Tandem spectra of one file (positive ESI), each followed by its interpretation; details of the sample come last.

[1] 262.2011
86.0969/100 C5H12N+, 87.1001/6, 146.1174/44 C7H16NO2+, 147.1211/4, 244.0913/1, 262.2009/68 C13H28NO4+ precursor
Annotation: Ion C13H28NO4+, likely [M+H]+ of C13H27NO4; structure open. Estimated probability 0.80. Elutes at 40 s.

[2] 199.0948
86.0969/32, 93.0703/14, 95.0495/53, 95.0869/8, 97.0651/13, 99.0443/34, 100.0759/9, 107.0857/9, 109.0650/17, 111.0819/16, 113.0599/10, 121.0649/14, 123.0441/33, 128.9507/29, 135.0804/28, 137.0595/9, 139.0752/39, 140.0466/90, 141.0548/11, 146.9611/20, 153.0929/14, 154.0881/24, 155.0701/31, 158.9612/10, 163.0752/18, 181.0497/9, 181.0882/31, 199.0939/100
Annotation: Neutral losses: 2 H2O to 163.0752, C2H4O2 to 139.0752. By mass alone: 141.0548 C7H9O3+, 135.0804 C9H11O+, 123.0441 C7H7O2+, 121.0649 C8H9O+, 113.0599 C6H9O2+, 109.0650 C7H9O+, 107.0857 C8H11+, 99.0443 C5H7O2+, 97.0651 C6H9O+. Elutes at 44 s.

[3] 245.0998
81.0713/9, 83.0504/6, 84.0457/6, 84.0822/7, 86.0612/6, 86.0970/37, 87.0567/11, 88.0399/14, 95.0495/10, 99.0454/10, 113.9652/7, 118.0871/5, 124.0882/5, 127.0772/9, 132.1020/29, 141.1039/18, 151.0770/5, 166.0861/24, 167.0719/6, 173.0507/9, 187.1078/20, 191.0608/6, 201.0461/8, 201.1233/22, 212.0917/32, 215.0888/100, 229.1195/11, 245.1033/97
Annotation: Neutral losses: CH2O to 215.0888. By mass alone: 95.0495 C6H7O+, 88.0399 C3H6NO2+, 86.0970 C5H12N+. Commonly read as 86.0970 (leucine or isoleucine immonium), though other structures fit. Elutes at 40 s.

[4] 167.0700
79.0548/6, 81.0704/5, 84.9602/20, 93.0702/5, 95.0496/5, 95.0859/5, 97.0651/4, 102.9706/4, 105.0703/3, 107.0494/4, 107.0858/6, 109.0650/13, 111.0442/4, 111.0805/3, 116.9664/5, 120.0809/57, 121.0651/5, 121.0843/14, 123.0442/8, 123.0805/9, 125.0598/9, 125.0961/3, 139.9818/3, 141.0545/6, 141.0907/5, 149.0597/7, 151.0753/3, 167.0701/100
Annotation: Neutral losses: H2O to 149.0597, C2H2O to 125.0598, CO2 to 123.0805. By mass alone: 125.0598 C7H9O2+, 123.0805 C8H11O+, 123.0442 C7H7O2+, 121.0651 C8H9O+, 111.0805 C7H11O+, 111.0442 C6H7O2+, 109.0650 C7H9O+, 107.0858 C8H11+, 107.0494 C7H7O+, 105.0703 C8H9+, 97.0651 C6H9O+, 95.0859 C7H11+, 95.0496 C6H7O+, 93.0702 C7H9+, 81.0704 C6H9+, 79.0548 C6H7+. Elutes at 46 s.

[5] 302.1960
81.0703/9 C6H9+, 84.0821/6, 86.0969/12 C5H12N+, 102.0916/93 C5H12NO+, 103.0961/7, 116.0722/7, 123.0441/37 C7H7O2+, 123.1169/27 C9H15+, 137.0600/14 C8H9O2+, 139.0387/23 C7H7O3+, 144.1032/3, 147.0437/21 C9H7O2+, 151.0388/100 C8H7O3+, 152.0442/9, 153.0560/6, 159.0782/3, 163.0412/7, 165.0542/17 C9H9O3+, 173.0603/5, 181.0498/12, 185.1660/5, 193.0516/8, 199.0609/6, 200.1031/10, 207.0681/6, 215.0580/4, 285.0776/3, 302.1953/70 C15H28NO5+ precursor
Annotation: [M+H]+ of C15H27NO5; best candidate, uncertain: CC1(C)CC(OC(=O)CCC(=O)O)CC(C)(C)N1CCO. Estimated probability 0.68. Elutes at 44 s.
Candidates for C15H27NO5 [M+H]+, with the chance of each: CC1(C)CC(OC(=O)CCC(=O)O)CC(C)(C)N1CCO (0.68); not listed (0.32)

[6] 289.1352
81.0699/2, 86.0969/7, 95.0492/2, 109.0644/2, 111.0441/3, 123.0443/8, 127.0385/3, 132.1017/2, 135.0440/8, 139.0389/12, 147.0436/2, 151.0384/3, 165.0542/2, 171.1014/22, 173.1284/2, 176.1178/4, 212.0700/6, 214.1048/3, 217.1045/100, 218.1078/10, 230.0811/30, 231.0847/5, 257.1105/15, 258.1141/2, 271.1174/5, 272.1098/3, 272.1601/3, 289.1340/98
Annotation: Neutral losses: CH4O to 257.1105. By mass alone: 86.0969 C5H12N+. Elutes at 39 s.

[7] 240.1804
87.0445/2, 89.0601/73 C4H9O2+, 90.0634/7, 95.0496/1, 99.0444/1, 107.0705/5 C4H11O3+ (*OCCOCCO), 133.0858/38, 134.0891/5, 151.0963/5 C6H15O4+ (*OCCOCCOCCO), 177.1120/7 C8H17O4+ loss of C2H9NO, 195.1224/100 C8H19O5+ loss of C2H7N, 196.1258/12, 197.1277/1, 240.1802/1 C10H26NO5+ precursor
Annotation: [M+NH4]+ of C10H22O5, probably 3,6,9,12-Tetraoxatetradecan-1-ol, CCOCCOCCOCCOCCO. Estimated probability 0.73. Elutes at 44 s.
Candidates for C10H22O5 [M+NH4]+, with the chance of each: 3,6,9,12-Tetraoxatetradecan-1-ol, CCOCCOCCOCCOCCO (0.73); not listed (0.27)

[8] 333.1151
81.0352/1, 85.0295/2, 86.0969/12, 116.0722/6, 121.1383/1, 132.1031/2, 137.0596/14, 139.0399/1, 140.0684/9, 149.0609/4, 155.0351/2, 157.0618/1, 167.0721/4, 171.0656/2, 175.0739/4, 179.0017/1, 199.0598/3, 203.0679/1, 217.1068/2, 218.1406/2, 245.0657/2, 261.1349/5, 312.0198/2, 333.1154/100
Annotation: By mass alone: 139.0399 C7H7O3+, 86.0969 C5H12N+. Commonly read as 86.0969 (leucine or isoleucine immonium), though other structures fit. Elutes at 45 s.

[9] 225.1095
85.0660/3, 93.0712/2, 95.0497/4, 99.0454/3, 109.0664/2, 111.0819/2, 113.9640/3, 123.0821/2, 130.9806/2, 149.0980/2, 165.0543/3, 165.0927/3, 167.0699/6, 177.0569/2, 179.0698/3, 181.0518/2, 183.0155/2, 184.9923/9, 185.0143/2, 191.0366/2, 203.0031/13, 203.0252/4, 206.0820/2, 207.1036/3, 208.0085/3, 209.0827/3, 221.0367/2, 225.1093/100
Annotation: Ion formula probably C10H18NaO4+. A better scan would help confirm this. Elutes at 47 s.

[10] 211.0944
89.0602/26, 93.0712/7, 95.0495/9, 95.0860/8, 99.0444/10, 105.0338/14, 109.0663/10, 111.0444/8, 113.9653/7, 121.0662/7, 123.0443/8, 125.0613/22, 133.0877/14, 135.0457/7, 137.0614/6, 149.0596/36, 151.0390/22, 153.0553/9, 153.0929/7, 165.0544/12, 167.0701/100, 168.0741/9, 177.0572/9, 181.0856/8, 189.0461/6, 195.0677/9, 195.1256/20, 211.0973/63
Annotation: By mass alone: 153.0553 C8H9O3+, 99.0444 C5H7O2+, 95.0860 C7H11+, 89.0602 C4H9O2+. Commonly read as 89.0602 (polyethylene glycol unit), though other structures fit. Elutes at 47 s.

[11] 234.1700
86.0604/7 C4H8NO+, 87.0445/21 C4H7O2+, 89.0611/3, 95.0504/3, 99.0454/8, 100.0760/17 C5H10NO+, 101.0600/21 C5H9O2+, 109.0663/3, 113.0612/3, 113.9638/17, 117.0912/10 C6H13O2+, 118.0864/100 C5H12NO2+, 119.0900/5, 130.9790/8, 131.9743/9, 135.9468/3, 139.0770/3, 146.9759/3, 148.9894/10, 153.0928/4, 163.0776/3, 181.0885/7, 187.0054/4, 188.1283/6 C9H18NO3+ loss of C2H6O, 199.0963/7, 205.0154/9, 207.0311/23, 234.1696/96 C11H24NO4+ precursor
Annotation: Ion formula probably C11H24NO4+. Estimated probability 0.78. Elutes at 43 s.

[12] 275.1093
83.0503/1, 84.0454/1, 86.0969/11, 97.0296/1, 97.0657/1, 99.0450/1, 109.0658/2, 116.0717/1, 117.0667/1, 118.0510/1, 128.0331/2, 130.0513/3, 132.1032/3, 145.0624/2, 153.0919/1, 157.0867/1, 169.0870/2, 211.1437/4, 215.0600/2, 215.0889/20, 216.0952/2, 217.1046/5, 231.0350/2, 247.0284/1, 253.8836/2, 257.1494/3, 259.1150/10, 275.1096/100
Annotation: Neutral losses: C2H4O2 to 215.0889. Elutes at 43 s.

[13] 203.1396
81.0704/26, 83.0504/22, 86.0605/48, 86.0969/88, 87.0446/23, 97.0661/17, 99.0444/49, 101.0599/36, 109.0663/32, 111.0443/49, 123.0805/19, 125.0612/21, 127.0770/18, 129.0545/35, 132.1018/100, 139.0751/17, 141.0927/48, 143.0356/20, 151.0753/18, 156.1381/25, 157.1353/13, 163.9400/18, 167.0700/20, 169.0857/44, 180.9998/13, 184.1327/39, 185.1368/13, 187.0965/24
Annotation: Ion formula probably C9H19N2O3+. A better scan would help confirm this. Elutes at 44 s.

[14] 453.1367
85.0295/4, 97.0292/2, 116.8767/2, 123.0440/51 C7H7O2+, 127.0404/3, 139.0388/100 C7H7O3+, 140.0434/5, 140.0695/4, 140.9880/2, 141.0560/2, 147.0455/14, 151.0407/2, 151.9693/2, 163.0398/3, 165.0569/21, 181.0511/4, 207.0681/3, 208.9953/2, 239.0899/3, 273.0799/3, 291.0861/27 C15H15O6+, 292.0941/10
Annotation: [M+H]+ of C21H24O11; a weak lead is Catechin 7-O-glucopyranoside, OCC1OC(Oc2cc(O)c3c(c2)OC(c2ccc(O)c(O)c2)C(O)C3)C(O)C(O)C1O or something close to it. Likely class: Flavonoids. Estimated probability 0.50. Elutes at 43 s.
Candidates for C21H24O11 [M+H]+, with the chance of each: Catechin 7-O-glucopyranoside, OCC1OC(Oc2cc(O)c3c(c2)OC(c2ccc(O)c(O)c2)C(O)C3)C(O)C(O)C1O (0.50); Catechin-5-O-glucoside, OCC1OC(Oc2cc(O)cc3c2CC(O)C(c2ccc(O)c(O)c2)O3)C(O)C(O)C1O (0.17); Catechin 4'-O-glucopyranoside, OCC1OC(Oc2ccc(C3Oc4cc(O)cc(O)c4CC3O)cc2O)C(O)C(O)C1O (0.07); Catechin 3'-glucoside, OCC1OC(Oc2cc(C3Oc4cc(O)cc(O)c4CC3O)ccc2O)C(O)C(O)C1O (0.05); not listed (0.21)

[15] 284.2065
89.0601/56 C4H9O2+, 90.0634/3, 107.0704/1, 133.0859/51, 134.0892/4, 151.0963/4 C6H15O4+, 177.1119/9, 178.1150/1, 195.1224/4 C8H19O5+ loss of C4H11NO, 239.1486/100 C10H23O6+ loss of C2H7N, 240.1519/13, 241.1529/1, 284.2079/2 C12H30NO6+ precursor
Annotation: [M+NH4]+ of C12H26O6; best candidate, uncertain: 3,6,9,12,15-Pentaoxaheptadecan-1-ol, CCOCCOCCOCCOCCOCCO. Likely class: Organooxygen compounds. Estimated probability 0.55. Elutes at 45 s.
Candidates for C12H26O6 [M+NH4]+, with the chance of each: 3,6,9,12,15-Pentaoxaheptadecan-1-ol, CCOCCOCCOCCOCCOCCO (0.55); not listed (0.45)

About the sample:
Listed for the study as a whole: Homo sapiens, environmental samples
MS platform: Orbitrap (Q-Exactive)
Preparation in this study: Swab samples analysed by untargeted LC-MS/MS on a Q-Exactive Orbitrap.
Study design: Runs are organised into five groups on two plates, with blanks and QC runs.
Sample metadata: material: swab
